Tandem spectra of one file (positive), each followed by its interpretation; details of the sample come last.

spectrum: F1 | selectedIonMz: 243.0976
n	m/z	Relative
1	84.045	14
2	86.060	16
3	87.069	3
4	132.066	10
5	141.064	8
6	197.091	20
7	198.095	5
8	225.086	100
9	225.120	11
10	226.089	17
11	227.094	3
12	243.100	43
Tentative composition C10H15N2O5+. A better scan would help confirm this. Retention 0.5 min.
Fragment ions: m/z 84.045 C4H6NO+ (C6H9NO4 lost); m/z 86.060 C4H8NO+ (C6H7NO4 lost); m/z 141.064 C6H9N2O2+ (C4H6O3 lost); m/z 197.091 C9H13N2O3+ (CH2O2 lost); m/z 225.086 C10H13N2O4+ (H2O lost)
Possible structures for C10H14N2O5 [M+H]+ (probability): Thymidine, Cc1cn(C2CC(O)C(CO)O2)c(=O)[nH]c1=O 0.18; something else 0.82

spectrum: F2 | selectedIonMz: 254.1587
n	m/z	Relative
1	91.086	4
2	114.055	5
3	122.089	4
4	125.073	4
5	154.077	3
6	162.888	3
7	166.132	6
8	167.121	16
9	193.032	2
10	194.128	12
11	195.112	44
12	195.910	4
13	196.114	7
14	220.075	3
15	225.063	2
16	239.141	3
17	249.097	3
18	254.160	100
Small ions: 91.086 C3H11N2O+. Retention 0.8 min.

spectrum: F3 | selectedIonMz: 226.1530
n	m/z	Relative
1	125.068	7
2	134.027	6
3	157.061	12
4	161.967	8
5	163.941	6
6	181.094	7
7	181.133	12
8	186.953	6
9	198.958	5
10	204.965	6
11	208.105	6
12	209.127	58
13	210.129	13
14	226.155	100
Precursor loses NH3 to 209.127, C2H7N to 181.094. Retention 0.8 min.

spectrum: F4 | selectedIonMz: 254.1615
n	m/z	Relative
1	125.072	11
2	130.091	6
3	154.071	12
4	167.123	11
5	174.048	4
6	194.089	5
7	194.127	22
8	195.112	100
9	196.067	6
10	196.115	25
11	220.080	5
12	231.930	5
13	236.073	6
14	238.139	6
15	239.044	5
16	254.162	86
Tentative composition C11H20N5O2+. A better scan would help confirm this. Retention 0.8 min.
Fragment ions: m/z 154.071 C5H8N5O+ (C6H12O lost); m/z 195.112 C10H15N2O2+ (CH5N3 lost); m/z 254.162 C11H20N5O2+ (precursor)
Possible structures for C11H19N5O2 [M+H]+ (probability): Verpacamide A, NC(N)=NCCCC1NC(=O)C2CCCN2C1=O 0.29; something else 0.71

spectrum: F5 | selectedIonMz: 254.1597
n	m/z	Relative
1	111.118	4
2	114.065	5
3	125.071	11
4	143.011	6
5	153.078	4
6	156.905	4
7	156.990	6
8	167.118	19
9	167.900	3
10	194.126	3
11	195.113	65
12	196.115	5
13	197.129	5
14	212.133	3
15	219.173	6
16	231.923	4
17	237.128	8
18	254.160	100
Tentatively Verpacamide A, NC(N)=NCCCC1NC(=O)C2CCCN2C1=O or a related isomer (C11H19N5O2, [M+H]+). Class: Carboxylic acids and derivatives. A better scan would help confirm this. Retention 0.8 min.
Fragment ions: m/z 114.065 C4H8N3O+ (C7H12N2O lost); m/z 125.071 C6H9N2O+ (C5H11N3O lost); m/z 167.118 C9H15N2O+ (C2H5N3O lost); m/z 195.113 C10H15N2O2+ (CH5N3 lost); m/z 197.129 C10H17N2O2+ (CH3N3 lost); m/z 254.160 C11H20N5O2+ (precursor)
Possible structures for C11H19N5O2 [M+H]+ (probability): Verpacamide A, NC(N)=NCCCC1NC(=O)C2CCCN2C1=O 0.55; something else 0.45

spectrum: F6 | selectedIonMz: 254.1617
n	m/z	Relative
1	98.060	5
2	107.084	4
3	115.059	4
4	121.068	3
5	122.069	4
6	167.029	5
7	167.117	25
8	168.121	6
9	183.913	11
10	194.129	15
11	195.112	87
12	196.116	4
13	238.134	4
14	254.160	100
Tentatively Verpacamide A, NC(N)=NCCCC1NC(=O)C2CCCN2C1=O or a related isomer (C11H19N5O2, [M+H]+). Class: Carboxylic acids and derivatives. Retention 0.8 min.
Fragment ions: m/z 98.060 C5H8NO+ (C6H12N4O lost); m/z 167.117 C9H15N2O+ (C2H5N3O lost); m/z 194.129 C10H16N3O+ (CH4N2O lost); m/z 195.112 C10H15N2O2+ (CH5N3 lost); m/z 254.160 C11H20N5O2+ (precursor)
Possible structures for C11H19N5O2 [M+H]+ (probability): Verpacamide A, NC(N)=NCCCC1NC(=O)C2CCCN2C1=O 0.57; something else 0.43

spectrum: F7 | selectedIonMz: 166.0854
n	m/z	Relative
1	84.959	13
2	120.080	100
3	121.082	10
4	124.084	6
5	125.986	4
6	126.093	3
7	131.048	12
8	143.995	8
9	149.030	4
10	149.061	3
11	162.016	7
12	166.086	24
Likely Phenylalanine, NC(Cc1ccccc1)C(=O)O (C9H11NO2, [M+H]+). Class: Carboxylic acids and derivatives. A better scan would help confirm this. Retention 0.9 min.
Fragment ions: m/z 120.080 C8H10N+ phenylalanine immonium; m/z 131.048 C9H7O+ (H2O + NH3 lost); m/z 166.086 C9H12NO2+ (precursor)
Possible structures for C9H11NO2 [M+H]+ (probability): Phenylalanine, NC(Cc1ccccc1)C(=O)O 0.85; something else 0.15

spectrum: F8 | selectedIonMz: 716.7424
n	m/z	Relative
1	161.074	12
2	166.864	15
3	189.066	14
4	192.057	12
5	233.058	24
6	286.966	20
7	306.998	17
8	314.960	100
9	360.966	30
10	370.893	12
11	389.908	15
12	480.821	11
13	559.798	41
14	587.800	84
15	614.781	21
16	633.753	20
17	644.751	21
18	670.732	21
No confident match or formula. Retention 1.0 min.

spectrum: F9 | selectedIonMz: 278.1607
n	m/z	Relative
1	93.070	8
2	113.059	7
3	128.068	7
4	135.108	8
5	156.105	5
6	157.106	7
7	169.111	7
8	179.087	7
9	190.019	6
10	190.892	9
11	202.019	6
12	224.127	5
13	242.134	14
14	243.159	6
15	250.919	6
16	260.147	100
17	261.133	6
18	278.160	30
Tentative composition C12H24NO6+. A better scan would help confirm this. Retention 1.0 min.

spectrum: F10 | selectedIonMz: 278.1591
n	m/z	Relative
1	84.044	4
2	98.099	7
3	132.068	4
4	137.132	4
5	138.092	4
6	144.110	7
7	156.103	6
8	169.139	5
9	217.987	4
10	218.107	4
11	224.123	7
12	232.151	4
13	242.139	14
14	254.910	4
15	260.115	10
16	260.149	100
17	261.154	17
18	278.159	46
Likely formula C12H23NO6 ([M+H]+, ion C12H24NO6+). A better scan would help confirm this. Retention 1.1 min.
Fragment ions: m/z 242.139 C12H20NO4+ (2 H2O lost); m/z 260.149 C12H22NO5+ (H2O lost); m/z 278.159 C12H24NO6+ (precursor)

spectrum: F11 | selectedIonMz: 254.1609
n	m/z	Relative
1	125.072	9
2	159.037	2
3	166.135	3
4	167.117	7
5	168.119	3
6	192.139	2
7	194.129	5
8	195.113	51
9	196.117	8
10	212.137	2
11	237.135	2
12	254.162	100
Tentatively Verpacamide A, NC(N)=NCCCC1NC(=O)C2CCCN2C1=O or a related isomer (C11H19N5O2, [M+H]+). Class: Carboxylic acids and derivatives. A better scan would help confirm this. Retention 1.1 min.
Fragment ions: m/z 167.117 C9H15N2O+ (C2H5N3O lost); m/z 194.129 C10H16N3O+ (CH4N2O lost); m/z 195.113 C10H15N2O2+ (CH5N3 lost); m/z 254.162 C11H20N5O2+ (precursor)
Possible structures for C11H19N5O2 [M+H]+ (probability): Verpacamide A, NC(N)=NCCCC1NC(=O)C2CCCN2C1=O 0.54; something else 0.46

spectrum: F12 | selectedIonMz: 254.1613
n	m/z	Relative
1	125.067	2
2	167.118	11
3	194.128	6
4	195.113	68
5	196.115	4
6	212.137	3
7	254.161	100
Tentatively Verpacamide A, NC(N)=NCCCC1NC(=O)C2CCCN2C1=O or a related isomer (C11H19N5O2, [M+H]+). Class: Carboxylic acids and derivatives. Retention 1.1 min.
Fragment ions: m/z 167.118 C9H15N2O+ (C2H5N3O lost); m/z 194.128 C10H16N3O+ (CH4N2O lost); m/z 195.113 C10H15N2O2+ (CH5N3 lost); m/z 254.161 C11H20N5O2+ (precursor)
Possible structures for C11H19N5O2 [M+H]+ (probability): Verpacamide A, NC(N)=NCCCC1NC(=O)C2CCCN2C1=O 0.58; something else 0.42

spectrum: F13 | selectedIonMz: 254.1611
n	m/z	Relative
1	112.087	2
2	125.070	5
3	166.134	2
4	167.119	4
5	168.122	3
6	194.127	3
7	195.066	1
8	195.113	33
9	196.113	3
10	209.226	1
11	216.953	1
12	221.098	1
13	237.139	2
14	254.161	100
Tentatively Verpacamide A, NC(N)=NCCCC1NC(=O)C2CCCN2C1=O or a related isomer (C11H19N5O2, [M+H]+). Class: Carboxylic acids and derivatives. Retention 1.1 min.
Fragment ions: m/z 112.087 C5H10N3+ (C6H10N2O2 lost); m/z 125.070 C6H9N2O+ (C5H11N3O lost); m/z 166.134 C9H16N3+ (C2H4N2O2 lost); m/z 194.127 C10H16N3O+ (CH4N2O lost); m/z 195.113 C10H15N2O2+ (CH5N3 lost); m/z 254.161 C11H20N5O2+ (precursor)
Possible structures for C11H19N5O2 [M+H]+ (probability): Verpacamide A, NC(N)=NCCCC1NC(=O)C2CCCN2C1=O 0.57; something else 0.43

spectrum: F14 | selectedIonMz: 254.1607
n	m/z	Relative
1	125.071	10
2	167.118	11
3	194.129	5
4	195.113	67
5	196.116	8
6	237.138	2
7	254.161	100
Tentatively Verpacamide A, NC(N)=NCCCC1NC(=O)C2CCCN2C1=O or a related isomer (C11H19N5O2, [M+H]+). Class: Carboxylic acids and derivatives. Retention 1.2 min.
Fragment ions: m/z 125.071 C6H9N2O+ (C5H11N3O lost); m/z 167.118 C9H15N2O+ (C2H5N3O lost); m/z 194.129 C10H16N3O+ (CH4N2O lost); m/z 195.113 C10H15N2O2+ (CH5N3 lost); m/z 254.161 C11H20N5O2+ (precursor)
Possible structures for C11H19N5O2 [M+H]+ (probability): Verpacamide A, NC(N)=NCCCC1NC(=O)C2CCCN2C1=O 0.58; something else 0.42

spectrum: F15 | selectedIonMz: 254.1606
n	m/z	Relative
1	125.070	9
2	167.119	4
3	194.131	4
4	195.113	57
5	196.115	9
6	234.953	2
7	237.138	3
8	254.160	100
Tentatively Verpacamide A, NC(N)=NCCCC1NC(=O)C2CCCN2C1=O or a related isomer (C11H19N5O2, [M+H]+). Class: Carboxylic acids and derivatives. A better scan would help confirm this. Retention 1.3 min.
Fragment ions: m/z 125.070 C6H9N2O+ (C5H11N3O lost); m/z 195.113 C10H15N2O2+ (CH5N3 lost); m/z 254.160 C11H20N5O2+ (precursor)
Possible structures for C11H19N5O2 [M+H]+ (probability): Verpacamide A, NC(N)=NCCCC1NC(=O)C2CCCN2C1=O 0.64; something else 0.36

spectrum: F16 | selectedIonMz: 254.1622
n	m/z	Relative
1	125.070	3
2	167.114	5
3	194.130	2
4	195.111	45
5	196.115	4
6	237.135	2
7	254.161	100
Tentatively Verpacamide A, NC(N)=NCCCC1NC(=O)C2CCCN2C1=O or a related isomer (C11H19N5O2, [M+H]+). Class: Carboxylic acids and derivatives. A better scan would help confirm this. Retention 1.3 min.
Fragment ions: m/z 125.070 C6H9N2O+ (C5H11N3O lost); m/z 195.111 C10H15N2O2+ (CH5N3 lost); m/z 237.135 C11H17N4O2+ (NH3 lost); m/z 254.161 C11H20N5O2+ (precursor)
Possible structures for C11H19N5O2 [M+H]+ (probability): Verpacamide A, NC(N)=NCCCC1NC(=O)C2CCCN2C1=O 0.57; something else 0.43

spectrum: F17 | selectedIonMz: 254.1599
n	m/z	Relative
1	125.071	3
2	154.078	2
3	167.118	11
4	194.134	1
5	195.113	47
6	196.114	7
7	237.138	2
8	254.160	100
Tentatively Verpacamide A, NC(N)=NCCCC1NC(=O)C2CCCN2C1=O or a related isomer (C11H19N5O2, [M+H]+). A better scan would help confirm this. Retention 1.3 min.
Fragment ions: m/z 125.071 C6H9N2O+ (C5H11N3O lost); m/z 167.118 C9H15N2O+ (C2H5N3O lost); m/z 195.113 C10H15N2O2+ (CH5N3 lost); m/z 254.160 C11H20N5O2+ (precursor)
Possible structures for C11H19N5O2 [M+H]+ (probability): Verpacamide A, NC(N)=NCCCC1NC(=O)C2CCCN2C1=O 0.50; something else 0.50

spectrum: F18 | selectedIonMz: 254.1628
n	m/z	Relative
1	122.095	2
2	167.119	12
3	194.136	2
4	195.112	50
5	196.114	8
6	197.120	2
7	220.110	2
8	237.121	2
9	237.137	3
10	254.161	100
Tentatively Verpacamide A, NC(N)=NCCCC1NC(=O)C2CCCN2C1=O or a related isomer (C11H19N5O2, [M+H]+). Class: Carboxylic acids and derivatives. A better scan would help confirm this. Retention 1.3 min.
Fragment ions: m/z 195.112 C10H15N2O2+ (CH5N3 lost); m/z 254.161 C11H20N5O2+ (precursor)
Possible structures for C11H19N5O2 [M+H]+ (probability): Verpacamide A, NC(N)=NCCCC1NC(=O)C2CCCN2C1=O 0.54; something else 0.46

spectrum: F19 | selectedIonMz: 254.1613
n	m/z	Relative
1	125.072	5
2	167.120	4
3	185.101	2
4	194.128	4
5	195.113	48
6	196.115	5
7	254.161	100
Likely formula C11H19N5O2 ([M+H]+, ion C11H20N5O2+). A better scan would help confirm this. Retention 1.4 min.
Fragment ions: m/z 194.128 C10H16N3O+ (CH4N2O lost); m/z 195.113 C10H15N2O2+ (CH5N3 lost); m/z 254.161 C11H20N5O2+ (precursor)
Possible structures for C11H19N5O2 [M+H]+ (probability): Verpacamide A, NC(N)=NCCCC1NC(=O)C2CCCN2C1=O 0.46; something else 0.54

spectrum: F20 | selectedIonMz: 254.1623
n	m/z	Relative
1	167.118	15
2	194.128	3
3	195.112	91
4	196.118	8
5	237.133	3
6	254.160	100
Tentatively Verpacamide A, NC(N)=NCCCC1NC(=O)C2CCCN2C1=O or a related isomer (C11H19N5O2, [M+H]+). Class: Carboxylic acids and derivatives. Retention 1.4 min.
Fragment ions: m/z 167.118 C9H15N2O+ (C2H5N3O lost); m/z 195.112 C10H15N2O2+ (CH5N3 lost); m/z 254.160 C11H20N5O2+ (precursor)
Possible structures for C11H19N5O2 [M+H]+ (probability): Verpacamide A, NC(N)=NCCCC1NC(=O)C2CCCN2C1=O 0.59; something else 0.41

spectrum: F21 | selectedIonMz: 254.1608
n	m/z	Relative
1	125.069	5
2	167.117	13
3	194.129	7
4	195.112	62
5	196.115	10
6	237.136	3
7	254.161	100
Tentatively Verpacamide A, NC(N)=NCCCC1NC(=O)C2CCCN2C1=O or a related isomer (C11H19N5O2, [M+H]+). Retention 1.4 min.
Fragment ions: m/z 167.117 C9H15N2O+ (C2H5N3O lost); m/z 194.129 C10H16N3O+ (CH4N2O lost); m/z 195.112 C10H15N2O2+ (CH5N3 lost); m/z 254.161 C11H20N5O2+ (precursor)
Possible structures for C11H19N5O2 [M+H]+ (probability): Verpacamide A, NC(N)=NCCCC1NC(=O)C2CCCN2C1=O 0.58; something else 0.42

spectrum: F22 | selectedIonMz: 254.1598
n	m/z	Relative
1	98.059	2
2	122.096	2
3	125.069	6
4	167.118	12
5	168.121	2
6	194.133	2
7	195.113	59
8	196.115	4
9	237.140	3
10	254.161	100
Tentatively Verpacamide A, NC(N)=NCCCC1NC(=O)C2CCCN2C1=O or a related isomer (C11H19N5O2, [M+H]+). Class: Carboxylic acids and derivatives. Retention 1.4 min.
Fragment ions: m/z 167.118 C9H15N2O+ (C2H5N3O lost); m/z 195.113 C10H15N2O2+ (CH5N3 lost); m/z 254.161 C11H20N5O2+ (precursor)
Possible structures for C11H19N5O2 [M+H]+ (probability): Verpacamide A, NC(N)=NCCCC1NC(=O)C2CCCN2C1=O 0.67; something else 0.33

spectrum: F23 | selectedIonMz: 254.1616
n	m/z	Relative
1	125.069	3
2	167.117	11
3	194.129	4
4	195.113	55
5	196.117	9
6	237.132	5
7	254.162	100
Tentatively Verpacamide A, NC(N)=NCCCC1NC(=O)C2CCCN2C1=O or a related isomer (C11H19N5O2, [M+H]+). Class: Carboxylic acids and derivatives. Retention 1.5 min.
Fragment ions: m/z 167.117 C9H15N2O+ (C2H5N3O lost); m/z 194.129 C10H16N3O+ (CH4N2O lost); m/z 195.113 C10H15N2O2+ (CH5N3 lost); m/z 254.162 C11H20N5O2+ (precursor)
Possible structures for C11H19N5O2 [M+H]+ (probability): Verpacamide A, NC(N)=NCCCC1NC(=O)C2CCCN2C1=O 0.58; something else 0.42

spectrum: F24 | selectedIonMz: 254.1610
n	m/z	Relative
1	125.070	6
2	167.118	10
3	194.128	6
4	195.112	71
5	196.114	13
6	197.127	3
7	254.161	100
Tentatively Verpacamide A, NC(N)=NCCCC1NC(=O)C2CCCN2C1=O or a related isomer (C11H19N5O2, [M+H]+). Class: Carboxylic acids and derivatives. Retention 1.5 min.
Fragment ions: m/z 125.070 C6H9N2O+ (C5H11N3O lost); m/z 167.118 C9H15N2O+ (C2H5N3O lost); m/z 194.128 C10H16N3O+ (CH4N2O lost); m/z 195.112 C10H15N2O2+ (CH5N3 lost); m/z 254.161 C11H20N5O2+ (precursor)
Possible structures for C11H19N5O2 [M+H]+ (probability): Verpacamide A, NC(N)=NCCCC1NC(=O)C2CCCN2C1=O 0.58; something else 0.42

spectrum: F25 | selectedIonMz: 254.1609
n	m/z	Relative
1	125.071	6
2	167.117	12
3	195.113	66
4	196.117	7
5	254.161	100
Tentatively Verpacamide A, NC(N)=NCCCC1NC(=O)C2CCCN2C1=O or a related isomer (C11H19N5O2, [M+H]+). Class: Carboxylic acids and derivatives. Retention 1.5 min.
Fragment ions: m/z 125.071 C6H9N2O+ (C5H11N3O lost); m/z 167.117 C9H15N2O+ (C2H5N3O lost); m/z 195.113 C10H15N2O2+ (CH5N3 lost); m/z 254.161 C11H20N5O2+ (precursor)
Possible structures for C11H19N5O2 [M+H]+ (probability): Verpacamide A, NC(N)=NCCCC1NC(=O)C2CCCN2C1=O 0.67; something else 0.33

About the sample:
Organism or sample type: Homo sapiens
Acquired on: maXis
Study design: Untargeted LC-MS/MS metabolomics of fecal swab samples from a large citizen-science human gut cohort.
Material: feces
Extract: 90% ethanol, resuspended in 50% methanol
Clinical group: unhealthy (not otherwise specified)
Dataset: AmericanGut3K dataset
Repository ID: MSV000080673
